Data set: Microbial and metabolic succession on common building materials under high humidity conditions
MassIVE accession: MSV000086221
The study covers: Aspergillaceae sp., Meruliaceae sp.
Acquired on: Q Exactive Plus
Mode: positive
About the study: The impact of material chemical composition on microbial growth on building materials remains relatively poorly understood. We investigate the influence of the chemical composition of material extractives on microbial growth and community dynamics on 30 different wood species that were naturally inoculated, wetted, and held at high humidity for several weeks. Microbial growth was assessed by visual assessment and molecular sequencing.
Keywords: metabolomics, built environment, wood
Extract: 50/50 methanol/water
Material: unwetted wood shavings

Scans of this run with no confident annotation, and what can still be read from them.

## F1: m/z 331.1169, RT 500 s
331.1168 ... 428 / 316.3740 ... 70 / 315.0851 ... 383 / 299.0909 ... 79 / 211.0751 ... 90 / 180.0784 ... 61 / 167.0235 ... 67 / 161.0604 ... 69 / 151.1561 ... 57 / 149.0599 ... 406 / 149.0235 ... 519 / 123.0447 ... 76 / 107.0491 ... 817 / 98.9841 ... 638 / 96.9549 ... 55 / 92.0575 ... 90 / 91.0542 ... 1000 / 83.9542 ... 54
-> Likely formula C18H18O6 ([M+H]+, ion C18H19O6+). Estimated probability 0.80.
Annotated peaks: 91.0542 C7H7+ | 107.0491 C7H7O+ | 123.0447 C7H7O2+ | 149.0235 C8H5O3+ | 149.0599 C9H9O2+ | 161.0604 C10H9O2+ | 211.0751 C14H11O2+ | 299.0909 C17H15O5+ | 315.0851 C17H15O6+ | 331.1168 C18H19O6+ (precursor)

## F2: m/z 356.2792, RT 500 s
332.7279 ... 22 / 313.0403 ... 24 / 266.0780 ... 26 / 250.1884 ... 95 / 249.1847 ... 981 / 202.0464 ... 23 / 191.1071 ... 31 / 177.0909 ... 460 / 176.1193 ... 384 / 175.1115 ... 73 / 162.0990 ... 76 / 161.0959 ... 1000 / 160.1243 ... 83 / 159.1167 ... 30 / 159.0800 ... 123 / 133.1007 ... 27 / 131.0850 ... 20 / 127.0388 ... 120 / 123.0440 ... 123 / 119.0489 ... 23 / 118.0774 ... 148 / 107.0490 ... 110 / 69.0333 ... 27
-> [M+NH4]+ of C20H34O4; best candidate, uncertain: 1,4-bis(2-tert-butylperoxypropan-2-yl)benzene, CC(C)(C)OOC(C)(C)c1ccc(C(C)(C)OOC(C)(C)C)cc1. Estimated probability 0.56.
Annotated peaks: 107.0490 C7H7O+ | 118.0774 C9H10+• | 123.0440 C7H7O2+ | 127.0388 C6H7O3+ | 159.0800 C11H11O+ | 161.0959 C11H13O+ | 175.1115 C12H15O+ | 176.1193 C12H16O+• | 177.0909 C11H13O2+
Chance of each structure for C20H34O4 [M+NH4]+: 1,4-bis(2-tert-butylperoxypropan-2-yl)benzene, CC(C)(C)OOC(C)(C)c1ccc(C(C)(C)OOC(C)(C)C)cc1 (0.56) | none of these (0.44)

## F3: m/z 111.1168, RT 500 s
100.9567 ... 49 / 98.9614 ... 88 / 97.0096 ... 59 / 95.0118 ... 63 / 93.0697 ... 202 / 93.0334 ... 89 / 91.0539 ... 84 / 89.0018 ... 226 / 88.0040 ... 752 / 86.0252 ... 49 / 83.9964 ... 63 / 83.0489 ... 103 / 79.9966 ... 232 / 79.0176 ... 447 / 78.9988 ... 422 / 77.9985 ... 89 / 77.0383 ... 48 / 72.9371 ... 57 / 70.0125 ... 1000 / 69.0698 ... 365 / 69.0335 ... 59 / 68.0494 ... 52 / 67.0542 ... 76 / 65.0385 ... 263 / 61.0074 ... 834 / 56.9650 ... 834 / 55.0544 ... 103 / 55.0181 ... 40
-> Ion formula probably C8H15+. Possibly formed in the source. Much of the strong signal is not assigned to this ion.

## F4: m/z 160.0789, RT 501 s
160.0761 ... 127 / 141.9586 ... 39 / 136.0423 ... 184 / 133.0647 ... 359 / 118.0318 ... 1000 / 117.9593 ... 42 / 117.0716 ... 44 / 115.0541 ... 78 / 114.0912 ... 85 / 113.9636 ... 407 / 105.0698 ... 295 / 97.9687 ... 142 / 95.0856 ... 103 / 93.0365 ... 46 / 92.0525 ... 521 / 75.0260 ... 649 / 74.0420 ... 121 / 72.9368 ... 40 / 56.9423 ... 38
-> Neutral losses: C3H6 to 118.0318. Fragments with one fitting formula: 114.0912 C6H12NO+, 95.0856 C7H11+. Candidate ion formulas, none certain: C7H14NOS+, score 0.42. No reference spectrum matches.

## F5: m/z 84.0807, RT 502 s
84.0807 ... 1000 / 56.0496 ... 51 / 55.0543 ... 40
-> Likely formula C5H9N ([M+H]+, ion C5H10N+). Estimated probability 0.81.
Annotated peaks: 55.0543 C4H7+ | 56.0496 C3H6N+ | 84.0807 C5H10N+ (precursor)
Chance of each structure for C5H9N [M+H]+: 1,2,3,6-Tetrahydropyridine, C1=CCNCC1 (0.14) | 2-methyl-1-pyrroline, CC1=NCCC1 (0.03) | none of these (0.83)

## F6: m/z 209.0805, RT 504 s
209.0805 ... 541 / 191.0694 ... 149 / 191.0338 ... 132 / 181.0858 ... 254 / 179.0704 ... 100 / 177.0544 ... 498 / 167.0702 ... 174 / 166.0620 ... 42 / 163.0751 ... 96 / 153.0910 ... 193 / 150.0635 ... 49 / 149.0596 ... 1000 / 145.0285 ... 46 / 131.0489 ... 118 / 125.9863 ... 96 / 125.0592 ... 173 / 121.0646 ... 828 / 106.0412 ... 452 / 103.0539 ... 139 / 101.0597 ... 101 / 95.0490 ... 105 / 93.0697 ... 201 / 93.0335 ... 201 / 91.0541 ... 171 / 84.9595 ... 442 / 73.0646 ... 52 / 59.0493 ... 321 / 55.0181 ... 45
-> Composition C11H13O4+; not identified further. This scan alone may not settle the call. Estimated probability 0.93.
Annotated peaks: 55.0181 C3H3O+ | 59.0493 C3H7O+ | 73.0646 C4H9O+ | 91.0541 C7H7+ | 93.0335 C6H5O+ | 93.0697 C7H9+ | 95.0490 C6H7O+ | 101.0597 C5H9O2+ | 103.0539 C8H7+ | 106.0412 C7H6O+• | 121.0646 C8H9O+ | 125.0592 C7H9O2+ | 131.0489 C9H7O+ | 145.0285 C9H5O2+ | 149.0596 C9H9O2+ | 153.0910 C9H13O2+ | 163.0751 C10H11O2+ | 167.0702 C9H11O3+ | 177.0544 C10H9O3+ | 179.0704 C10H11O3+ | 181.0858 C10H13O3+ | 191.0694 C11H11O3+ | 209.0805 C11H13O4+ (precursor)

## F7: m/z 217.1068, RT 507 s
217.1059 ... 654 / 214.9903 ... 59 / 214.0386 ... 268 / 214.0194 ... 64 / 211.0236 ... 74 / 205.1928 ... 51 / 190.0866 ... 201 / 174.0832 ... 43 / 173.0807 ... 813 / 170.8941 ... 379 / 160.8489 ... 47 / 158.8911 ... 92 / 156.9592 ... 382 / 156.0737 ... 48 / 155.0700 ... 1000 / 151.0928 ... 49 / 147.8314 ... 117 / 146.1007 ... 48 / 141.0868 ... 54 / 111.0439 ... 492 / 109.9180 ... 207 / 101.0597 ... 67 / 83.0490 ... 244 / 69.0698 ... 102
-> Ion formula probably C10H17O5+. Estimated probability 0.61.
Annotated peaks: 69.0698 C5H9+ | 83.0490 C5H7O+ | 101.0597 C5H9O2+ | 111.0439 C6H7O2+ | 155.0700 C8H11O3+ | 173.0807 C8H13O4+ | 217.1059 C10H17O5+ (precursor)

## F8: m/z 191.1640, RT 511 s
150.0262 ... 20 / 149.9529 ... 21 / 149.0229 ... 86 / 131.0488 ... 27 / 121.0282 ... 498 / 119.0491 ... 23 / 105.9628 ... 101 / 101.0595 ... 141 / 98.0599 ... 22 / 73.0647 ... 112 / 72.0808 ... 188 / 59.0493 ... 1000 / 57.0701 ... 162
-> Likely formula C10H22O3 ([M+H]+, ion C10H23O3+). Likely class: Organooxygen compounds. Estimated probability 0.84.
Annotated peaks: 57.0701 C4H9+ | 59.0493 C3H7O+ | 73.0647 C4H9O+ | 101.0595 C5H9O2+

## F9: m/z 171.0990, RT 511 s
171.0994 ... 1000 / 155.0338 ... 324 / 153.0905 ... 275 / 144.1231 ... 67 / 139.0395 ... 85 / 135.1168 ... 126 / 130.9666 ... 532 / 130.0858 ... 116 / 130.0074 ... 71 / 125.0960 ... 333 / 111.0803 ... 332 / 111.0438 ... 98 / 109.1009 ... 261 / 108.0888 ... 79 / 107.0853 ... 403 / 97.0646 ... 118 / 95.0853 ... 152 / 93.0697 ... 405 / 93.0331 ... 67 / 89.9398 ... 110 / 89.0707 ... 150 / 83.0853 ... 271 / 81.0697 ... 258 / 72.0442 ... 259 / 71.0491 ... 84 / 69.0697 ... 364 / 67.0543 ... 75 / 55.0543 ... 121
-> Composition C7H16NaO3+; not identified further. Another ion of the same compound would help confirm this.

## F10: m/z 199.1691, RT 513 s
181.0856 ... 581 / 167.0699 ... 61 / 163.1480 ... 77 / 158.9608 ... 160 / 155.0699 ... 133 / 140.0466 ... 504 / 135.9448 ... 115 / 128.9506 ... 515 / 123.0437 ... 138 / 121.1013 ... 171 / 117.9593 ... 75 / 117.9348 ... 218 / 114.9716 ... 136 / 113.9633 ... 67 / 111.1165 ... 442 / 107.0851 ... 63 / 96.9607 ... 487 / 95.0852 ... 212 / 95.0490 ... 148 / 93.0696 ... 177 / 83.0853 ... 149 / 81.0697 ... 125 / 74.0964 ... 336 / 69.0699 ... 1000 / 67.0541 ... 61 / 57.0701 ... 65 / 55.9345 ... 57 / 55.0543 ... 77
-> Likely formula C12H22O2 ([M+H]+, ion C12H23O2+). Much of the strong signal is not assigned to this ion.

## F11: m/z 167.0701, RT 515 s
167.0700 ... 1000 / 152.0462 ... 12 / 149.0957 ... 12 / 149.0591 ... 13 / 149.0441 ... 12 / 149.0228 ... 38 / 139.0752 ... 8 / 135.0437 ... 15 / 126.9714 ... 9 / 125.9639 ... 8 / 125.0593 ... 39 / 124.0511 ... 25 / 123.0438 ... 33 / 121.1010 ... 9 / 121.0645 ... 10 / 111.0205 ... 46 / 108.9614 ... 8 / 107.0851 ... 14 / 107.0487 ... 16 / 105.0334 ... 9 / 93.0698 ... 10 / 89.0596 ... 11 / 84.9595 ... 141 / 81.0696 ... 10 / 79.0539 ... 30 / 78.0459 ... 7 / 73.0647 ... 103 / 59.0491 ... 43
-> Likely formula C9H10O3 ([M+H]+, ion C9H11O3+).

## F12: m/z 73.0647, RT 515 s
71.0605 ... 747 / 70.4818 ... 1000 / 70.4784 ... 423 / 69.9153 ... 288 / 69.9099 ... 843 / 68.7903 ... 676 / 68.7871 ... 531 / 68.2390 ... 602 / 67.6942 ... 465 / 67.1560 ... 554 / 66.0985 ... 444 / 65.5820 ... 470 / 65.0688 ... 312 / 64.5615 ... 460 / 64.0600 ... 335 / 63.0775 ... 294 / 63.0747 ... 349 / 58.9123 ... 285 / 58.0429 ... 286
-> Likely formula C4H8O ([M+H]+, ion C4H9O+).

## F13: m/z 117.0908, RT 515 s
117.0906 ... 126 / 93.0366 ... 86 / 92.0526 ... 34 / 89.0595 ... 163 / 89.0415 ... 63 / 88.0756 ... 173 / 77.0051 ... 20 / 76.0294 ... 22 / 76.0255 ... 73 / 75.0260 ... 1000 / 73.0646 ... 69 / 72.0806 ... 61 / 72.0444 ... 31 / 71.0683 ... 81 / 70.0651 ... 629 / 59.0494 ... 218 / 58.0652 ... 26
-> Neutral losses: C2H4 to 89.0595. Fragments with one fitting formula: 89.0595 C4H9O2+, 88.0756 C4H10NO+, 73.0646 C4H9O+, 72.0806 C4H10N+, 70.0651 C4H8N+, 59.0494 C3H7O+. Possible markers: 89.0595 (polyethylene glycol unit), 70.0651 (proline immonium). Formula: undetermined. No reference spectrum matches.

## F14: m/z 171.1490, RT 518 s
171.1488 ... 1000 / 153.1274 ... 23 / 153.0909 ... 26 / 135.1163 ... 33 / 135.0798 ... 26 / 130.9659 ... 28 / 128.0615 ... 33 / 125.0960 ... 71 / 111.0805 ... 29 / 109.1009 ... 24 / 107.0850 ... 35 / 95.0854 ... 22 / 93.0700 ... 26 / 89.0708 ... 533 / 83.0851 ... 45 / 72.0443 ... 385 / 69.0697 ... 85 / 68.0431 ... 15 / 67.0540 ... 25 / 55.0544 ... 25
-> Tentatively 3-Cyclohexyl-1,1-dimethylurea, CN(C)C(=O)NC1CCCCC1 or a related isomer (C9H18N2O, [M+H]+). Estimated probability 0.55.
Annotated peaks: 55.0544 C4H7+ | 67.0540 C5H7+ | 69.0697 C5H9+ | 72.0443 C3H6NO+ | 83.0851 C6H11+ | 89.0708 C3H9N2O+ | 93.0700 C7H9+ | 95.0854 C7H11+ | 107.0850 C8H11+ | 109.1009 C8H13+ | 111.0805 C7H11O+ | 125.0960 C8H13O+ | 171.1488 C9H19N2O+ (precursor)
Chance of each structure for C9H18N2O [M+H]+: 3-Cyclohexyl-1,1-dimethylurea, CN(C)C(=O)NC1CCCCC1 (0.32) | none of these (0.68)

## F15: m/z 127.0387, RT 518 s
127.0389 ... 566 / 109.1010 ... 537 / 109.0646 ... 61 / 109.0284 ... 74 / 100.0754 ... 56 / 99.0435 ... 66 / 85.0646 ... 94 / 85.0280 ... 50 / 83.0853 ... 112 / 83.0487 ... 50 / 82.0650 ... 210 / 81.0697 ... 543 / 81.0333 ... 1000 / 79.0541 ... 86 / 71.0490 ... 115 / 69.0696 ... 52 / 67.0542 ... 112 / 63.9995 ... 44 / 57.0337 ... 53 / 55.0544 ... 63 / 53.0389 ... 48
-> Ion formula probably C6H7O3+.

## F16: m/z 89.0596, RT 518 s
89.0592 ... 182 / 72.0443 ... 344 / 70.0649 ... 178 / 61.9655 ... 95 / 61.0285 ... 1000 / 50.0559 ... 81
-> Neutral losses: C2H4 to 61.0285. Fragments with one fitting formula: 61.0285 C2H5O2+. Formula: undetermined. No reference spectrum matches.

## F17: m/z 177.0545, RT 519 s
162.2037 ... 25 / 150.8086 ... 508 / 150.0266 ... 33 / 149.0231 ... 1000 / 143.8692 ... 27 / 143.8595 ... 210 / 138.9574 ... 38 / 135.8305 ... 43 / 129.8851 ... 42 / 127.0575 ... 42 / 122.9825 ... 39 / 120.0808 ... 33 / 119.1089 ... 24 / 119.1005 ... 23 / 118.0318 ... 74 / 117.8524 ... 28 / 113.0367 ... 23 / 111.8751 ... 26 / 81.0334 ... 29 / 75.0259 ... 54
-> Ion formula probably C10H9O3+. Possibly formed in the source. Estimated probability 0.76.
Annotated peaks: 149.0231 C8H5O3+

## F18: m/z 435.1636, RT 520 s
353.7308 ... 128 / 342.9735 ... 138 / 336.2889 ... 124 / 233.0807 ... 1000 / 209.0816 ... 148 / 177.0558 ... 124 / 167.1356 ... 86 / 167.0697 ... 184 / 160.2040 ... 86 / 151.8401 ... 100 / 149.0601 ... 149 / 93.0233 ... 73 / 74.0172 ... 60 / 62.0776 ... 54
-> Ion formula probably C20H28NaO9+. Another ion of the same compound would help confirm this. Estimated probability 0.66.
Annotated peaks: 149.0601 C9H9O2+ | 167.0697 C9H11O3+ | 233.0807 C13H13O4+

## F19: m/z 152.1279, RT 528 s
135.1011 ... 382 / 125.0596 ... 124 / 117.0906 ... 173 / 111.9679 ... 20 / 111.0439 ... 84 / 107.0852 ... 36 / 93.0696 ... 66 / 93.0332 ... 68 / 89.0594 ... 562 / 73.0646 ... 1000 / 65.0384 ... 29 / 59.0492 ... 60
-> [M+NH4]+ of C6H14O3; best candidate, uncertain: 2-(2-Ethoxyethoxy)ethanol, CCOCCOCCO. Likely class: Organooxygen compounds. Estimated probability 0.54.
Annotated peaks: 59.0492 C3H7O+ | 73.0646 C4H9O+ | 89.0594 C4H9O2+ | 117.0906 C6H13O2+ | 135.1011 C6H15O3+
Chance of each structure for C6H14O3 [M+NH4]+: 2-(2-Ethoxyethoxy)ethanol, CCOCCOCCO (0.54) | none of these (0.46)
